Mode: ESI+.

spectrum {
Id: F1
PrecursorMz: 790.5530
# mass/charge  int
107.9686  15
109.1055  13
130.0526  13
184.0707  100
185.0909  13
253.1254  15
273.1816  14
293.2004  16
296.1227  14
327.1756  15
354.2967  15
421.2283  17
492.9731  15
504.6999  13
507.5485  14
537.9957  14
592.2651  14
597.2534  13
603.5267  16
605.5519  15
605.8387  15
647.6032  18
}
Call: Best ion formula, uncertain: C42H81NO10P+. A better scan would help confirm this. RT = 430 s

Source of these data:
Sample origin: Pseudomonas aeruginosa
Mass spectrometer: maXis
Treatment: no bicarbonate (control)
Strain: PACF09
Study: Bicarbonate and Pseudomonas 3D
Tags: 3D Microbial culture
